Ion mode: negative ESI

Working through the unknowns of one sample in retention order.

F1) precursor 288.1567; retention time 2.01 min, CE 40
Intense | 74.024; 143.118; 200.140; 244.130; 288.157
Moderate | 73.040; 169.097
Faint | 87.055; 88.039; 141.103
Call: Ranked ion formulas (unconfirmed): C12H22N3O5-, score 0.60. The first would be C12H23N3O5 as [M-H]-. Under C12H22N3O5-: main product ions: 169.097 C8H13N2O2-, 143.118 C7H15N2O-, 141.103 C7H13N2O-, 88.039 C3H6NO2-, 87.055 C3H7N2O-, 74.024 C2H4NO2-, 73.040 C2H5N2O-. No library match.

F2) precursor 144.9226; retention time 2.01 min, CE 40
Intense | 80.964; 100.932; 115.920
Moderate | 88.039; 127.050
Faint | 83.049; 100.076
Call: Reads as inorganic or metal-containing ion.

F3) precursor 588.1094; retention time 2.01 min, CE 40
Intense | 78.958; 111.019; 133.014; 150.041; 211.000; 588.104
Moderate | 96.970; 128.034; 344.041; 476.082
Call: C19H23N7O13P-; most likely C19H24N7O13P as [M-H]-. No structure assigned.
Annotated peaks: 78.958 O3P- | 96.970 H2O4P- | 111.019 C4H3N2O2- | 128.034 C5H6NO3- | 150.041 C5H4N5O- | 588.104 precursor
Chance of each structure for C19H24N7O13P [M-H]-: Nc1nc2c(ncn2C2OC(CO)C(OP(=O)(O)OCC3OC(n4ccc(=O)[nH]c4=O)C(O)C3O)C2O)c(=O)[nH]1 30% | Nc1nc2c(ncn2C2OC(COP(=O)(O)OC3C(CO)OC(n4ccc(=O)[nH]c4=O)C3O)C(O)C2O)c(=O)[nH]1 9% | N=c1nc(O)c2ncn(C3OC(COP(=O)(O)OC4C(O)C(CO)OC4n4ccc(O)nc4=O)C(O)C3O)c2[nH]1 7% | not listed 54%

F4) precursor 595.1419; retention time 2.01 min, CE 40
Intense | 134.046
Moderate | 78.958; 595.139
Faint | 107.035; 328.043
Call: [M-H]- of C20H25N10O10P; a weak lead is Nc1ncnc2c1ncn2C1OC(COP(=O)(O)OC2C(CO)OC(n3cnc4c(N)ncnc43)C2O)C(O)C1O or something close to it. Class: Purine nucleotides.
Annotated peaks: 78.958 O3P- | 595.139 precursor
Chance of each structure for C20H25N10O10P [M-H]-: Nc1ncnc2c1ncn2C1OC(COP(=O)(O)OC2C(CO)OC(n3cnc4c(N)ncnc43)C2O)C(O)C1O 41% | Nc1ncnc2c1ncn2C1OC(COP(=O)(O)OCC2OC(n3cnc4c(N)ncnc43)C(O)C2O)C(O)C1O 9% | Nc1ncnc2c1ncn2C1OC(COP(=O)(O)OC2C(O)C(CO)OC2n2cnc3c(N)ncnc32)C(O)C1O 8% | COC1OC(n2cnc3c(N)ncnc32)C(O)C1OP(=O)(O)OCC1OC(n2cnc3c(N)ncnc32)C(O)C1O 6% | not listed 36%

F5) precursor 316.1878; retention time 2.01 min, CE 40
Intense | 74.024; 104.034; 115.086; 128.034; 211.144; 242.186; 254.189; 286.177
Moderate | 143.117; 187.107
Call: Precursor loses C2H2O3 to 242.186. Small ions: 115.086 C5H11N2O-, 104.034 C3H6NO3-, 74.024 C2H4NO2-. Possible markers: 74.024 (glycinate). No confident formula. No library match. The spectrum may be mixed.

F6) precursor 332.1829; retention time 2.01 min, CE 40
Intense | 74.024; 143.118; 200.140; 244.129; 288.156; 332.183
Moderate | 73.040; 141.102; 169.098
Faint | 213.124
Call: Precursor loses C5H8O4 to 200.140. Small ions: 74.024 C2H4NO2-, 73.040 C2H5N2O-. Possible markers: 74.024 (glycinate). Ranked ion formulas (unconfirmed): C14H26N3O6-, score 0.47. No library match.

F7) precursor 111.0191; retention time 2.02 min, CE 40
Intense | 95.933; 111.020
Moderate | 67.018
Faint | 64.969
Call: Composition C4H3N2O2-; not identified further. Possibly formed in the source.

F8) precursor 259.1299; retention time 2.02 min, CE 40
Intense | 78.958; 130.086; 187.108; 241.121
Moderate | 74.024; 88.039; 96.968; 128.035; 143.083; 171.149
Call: Precursor loses C5H7NO3 to 130.086. Small ions: 128.035 C5H6NO3-, 88.039 C3H6NO2-, 74.024 C2H4NO2-. Possible markers: 74.024 (glycinate). No confident formula. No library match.

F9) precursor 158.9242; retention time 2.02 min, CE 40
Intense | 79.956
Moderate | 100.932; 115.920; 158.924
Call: Reads as inorganic or metal-containing ion.

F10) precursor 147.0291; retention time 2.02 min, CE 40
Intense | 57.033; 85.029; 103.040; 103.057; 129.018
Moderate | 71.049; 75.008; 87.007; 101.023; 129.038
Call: Composition C5H7O5-; not identified further. Class: Fatty Acyls. A better scan would help confirm this. The spectrum may be mixed.
Annotated peaks: 57.033 C3H5O- (C2H2O4 lost) | 75.008 C2H3O3- (C3H4O2 lost) | 85.029 C4H5O2- (CH2O3 lost) | 87.007 C3H3O3- (C2H4O2 lost) | 101.023 C4H5O3- (CH2O2 lost) | 103.040 C4H7O3- (CO2 lost) | 129.018 C5H5O4- (H2O lost)

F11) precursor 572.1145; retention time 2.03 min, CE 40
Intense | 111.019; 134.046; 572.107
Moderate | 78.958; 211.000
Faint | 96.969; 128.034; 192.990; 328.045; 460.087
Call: [M-H]- of C19H24N7O12P; a weak lead is Uridylyladenosine, Nc1ncnc2c1ncn2C1OC(COP(=O)(O)OC2C(CO)OC(n3ccc(=O)[nH]c3=O)C2O)C(O)C1O or something close to it.
Annotated peaks: 78.958 O3P- | 96.969 H2O4P- | 111.019 C4H3N2O2- | 128.034 C5H6NO3- | 572.107 precursor
Chance of each structure for C19H24N7O12P [M-H]-: Nc1ncnc2c1ncn2C1OC(CO)C(OP(=O)(O)OCC2OC(n3ccc(=O)[nH]c3=O)C(O)C2O)C1O 18% | Uridylyladenosine, Nc1ncnc2c1ncn2C1OC(COP(=O)(O)OC2C(CO)OC(n3ccc(=O)[nH]c3=O)C2O)C(O)C1O 16% | Nc1ncnc2c1ncn2C1OC(COP(=O)(O)OC2C(O)C(CO)OC2n2ccc(O)nc2=O)C(O)C1O 8% | not listed 58%

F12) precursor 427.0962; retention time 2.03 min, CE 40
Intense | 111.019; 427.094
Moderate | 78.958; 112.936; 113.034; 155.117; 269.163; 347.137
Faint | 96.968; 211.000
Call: No confident formula. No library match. The spectrum may be mixed.

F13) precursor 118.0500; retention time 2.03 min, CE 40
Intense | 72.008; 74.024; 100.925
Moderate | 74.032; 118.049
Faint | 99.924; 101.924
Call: Composition C4H8NO3-; not identified further. The spectrum may be mixed.

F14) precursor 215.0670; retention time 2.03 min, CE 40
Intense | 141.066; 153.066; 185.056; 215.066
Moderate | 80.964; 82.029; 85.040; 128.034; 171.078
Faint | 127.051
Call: [M-H]- of C8H12N2O5; probably O=C1CCC(C(=O)NC(CO)C(=O)O)N1 or a near isomer. Class: Carboxylic acids and derivatives.
Annotated peaks: 82.029 C4H4NO- (C4H7NO4 lost) | 85.040 C3H5N2O- (C5H6O4 lost) | 127.051 C5H7N2O2- (C3H4O3 lost) | 128.034 C5H6NO3- (C3H5NO2 lost) | 141.066 C6H9N2O2- (C2H2O3 lost) | 153.066 C7H9N2O2- (CH2O3 lost) | 185.056 C7H9N2O4- (CH2O lost) | 215.066 precursor
Chance of each structure for C8H12N2O5 [M-H]-: O=C1CCC(C(=O)NC(CO)C(=O)O)N1 71% | not listed 29%

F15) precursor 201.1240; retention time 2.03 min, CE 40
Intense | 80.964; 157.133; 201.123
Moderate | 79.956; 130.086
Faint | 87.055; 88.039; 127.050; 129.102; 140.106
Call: Composition C9H17N2O3-; not identified further. Possibly formed in the source.

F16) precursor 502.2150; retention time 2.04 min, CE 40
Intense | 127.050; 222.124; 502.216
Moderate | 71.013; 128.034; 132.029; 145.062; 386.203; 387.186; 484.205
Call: Small ions: 71.013 C3H3O2-. Ranked ion formulas (unconfirmed): C25H32N3O8-, score 0.09. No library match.

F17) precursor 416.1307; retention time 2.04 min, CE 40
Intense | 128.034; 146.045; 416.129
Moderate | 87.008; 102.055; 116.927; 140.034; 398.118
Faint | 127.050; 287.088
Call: C16H22N3O10-; most likely C16H23N3O10 as [M-H]-. No structure assigned.
Annotated peaks: 87.008 C3H3O3- | 102.055 C4H8NO2- | 127.050 C5H7N2O2- | 128.034 C5H6NO3- | 140.034 C6H6NO3- | 146.045 C5H8NO4- | 398.118 C16H20N3O9- (H2O lost) | 416.129 precursor

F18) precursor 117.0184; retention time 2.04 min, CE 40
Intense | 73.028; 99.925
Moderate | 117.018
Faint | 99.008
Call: [M-H]- of C4H6O4; best candidate, uncertain: Succinic acid, O=C(O)CCC(=O)O. The spectrum may be mixed.

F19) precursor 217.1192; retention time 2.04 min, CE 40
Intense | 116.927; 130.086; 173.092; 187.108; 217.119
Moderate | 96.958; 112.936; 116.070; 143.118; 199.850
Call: [M-H]- of C9H18N2O4; a weak lead is Serylleucine, CC(C)CC(NC(=O)C(N)CO)C(=O)O or something close to it. Class: Carboxylic acids and derivatives.
Annotated peaks: 116.070 C5H10NO2- (C4H7NO2 lost) | 130.086 C6H12NO2- (C3H5NO2 lost) | 143.118 C7H15N2O- (C2H2O3 lost) | 173.092 C7H13N2O3- (C2H4O lost) | 187.108 C8H15N2O3- (CH2O lost) | 217.119 precursor
Chance of each structure for C9H18N2O4 [M-H]-: Serylleucine, CC(C)CC(NC(=O)C(N)CO)C(=O)O 18% | Ser-Ile, CCC(C)C(NC(=O)C(N)CO)C(=O)O 7% | not listed 75%

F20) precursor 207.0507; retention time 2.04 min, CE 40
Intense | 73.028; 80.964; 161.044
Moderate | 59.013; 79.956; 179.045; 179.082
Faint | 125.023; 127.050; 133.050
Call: Composition C7H11O7-; not identified further.
Annotated peaks: 59.013 C2H3O2- (C5H8O5 lost) | 73.028 C3H5O2- (C4H6O5 lost) | 125.023 C6H5O3- (CH6O4 lost) | 133.050 C5H9O4- (C2H2O3 lost) | 161.044 C6H9O5- (CH2O2 lost)

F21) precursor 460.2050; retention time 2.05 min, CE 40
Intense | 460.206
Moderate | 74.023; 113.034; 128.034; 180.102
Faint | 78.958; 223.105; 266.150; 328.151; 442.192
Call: Reads as magnesium adduct ion (MgC16H38NO10S-).

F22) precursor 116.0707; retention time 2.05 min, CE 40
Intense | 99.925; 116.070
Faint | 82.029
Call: Composition C5H10NO2-; not identified further. Possibly formed in the source. The spectrum may be mixed.

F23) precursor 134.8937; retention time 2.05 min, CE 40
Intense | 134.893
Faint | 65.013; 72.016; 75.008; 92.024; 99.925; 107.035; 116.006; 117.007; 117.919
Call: No confident formula. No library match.

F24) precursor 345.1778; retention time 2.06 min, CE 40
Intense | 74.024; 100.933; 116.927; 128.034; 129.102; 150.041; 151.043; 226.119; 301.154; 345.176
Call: Small ions: 128.034 C5H6NO3-, 74.024 C2H4NO2-. Possible markers: 74.024 (glycinate). No confident formula. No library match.

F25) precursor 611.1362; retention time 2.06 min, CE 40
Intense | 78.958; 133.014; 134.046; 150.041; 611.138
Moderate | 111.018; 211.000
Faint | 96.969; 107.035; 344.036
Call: [M-H]- of C20H25N10O11P; a weak lead is Nc1nc2c(ncn2C2OC(COP(=O)(O)OC3C(CO)OC(n4cnc5c(N)ncnc54)C3O)C(O)C2O)c(=O)[nH]1 or something close to it. Class: Purine nucleotides.
Annotated peaks: 78.958 O3P- | 96.969 H2O4P- | 111.018 C4H3N2O2- | 150.041 C5H4N5O- | 611.138 precursor
Chance of each structure for C20H25N10O11P [M-H]-: Nc1nc2c(ncn2C2OC(COP(=O)(O)OC3C(CO)OC(n4cnc5c(N)ncnc54)C3O)C(O)C2O)c(=O)[nH]1 24% | Nc1nc2c(ncn2C2OC(CO)C(O)C2OP(=O)(O)OCC2OC(n3cnc4c(N)ncnc43)C(O)C2O)c(=O)[nH]1 17% | Nc1nc2c(ncn2C2OC(CO)C(OP(=O)(O)OCC3OC(n4cnc5c(N)ncnc54)C(O)C3O)C2O)c(=O)[nH]1 11% | not listed 48%

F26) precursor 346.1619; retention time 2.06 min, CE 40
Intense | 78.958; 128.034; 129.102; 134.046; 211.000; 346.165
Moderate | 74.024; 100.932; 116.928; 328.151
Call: Precursor loses H2O to 328.151. Small ions: 128.034 C5H6NO3-, 74.024 C2H4NO2-. Possible markers: 74.024 (glycinate). Ranked ion formulas (unconfirmed): C12H29NO8P-, score 0.20. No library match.

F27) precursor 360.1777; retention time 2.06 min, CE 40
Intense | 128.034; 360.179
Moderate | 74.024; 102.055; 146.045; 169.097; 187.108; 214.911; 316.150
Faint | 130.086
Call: Small ions: 128.034 C5H6NO3-, 102.055 C4H8NO2-, 74.024 C2H4NO2-. Possible markers: 74.024 (glycinate). No confident formula. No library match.

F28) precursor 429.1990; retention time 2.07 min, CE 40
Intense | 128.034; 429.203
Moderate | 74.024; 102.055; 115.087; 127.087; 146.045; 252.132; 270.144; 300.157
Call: Precursor loses C5H7NO3 to 300.157. Small ions: 128.034 C5H6NO3-, 127.087 C6H11N2O-, 115.087 C5H11N2O-, 102.055 C4H8NO2-, 74.024 C2H4NO2-. Ranked ion formulas (unconfirmed): C18H29N4O8-, score 0.40. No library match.

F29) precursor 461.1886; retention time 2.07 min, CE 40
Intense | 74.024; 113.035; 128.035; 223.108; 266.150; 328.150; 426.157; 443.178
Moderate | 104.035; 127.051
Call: Small ions: 104.035 C3H6NO3-, 74.024 C2H4NO2-. Possible markers: 74.024 (glycinate). Ranked ion formulas (unconfirmed): C18H29N4O10-, score 0.42; C27H29N2O3S-, score 0.10. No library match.

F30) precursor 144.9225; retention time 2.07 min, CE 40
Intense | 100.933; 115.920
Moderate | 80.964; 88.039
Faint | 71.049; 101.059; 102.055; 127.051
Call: Reads as inorganic or metal-containing ion.
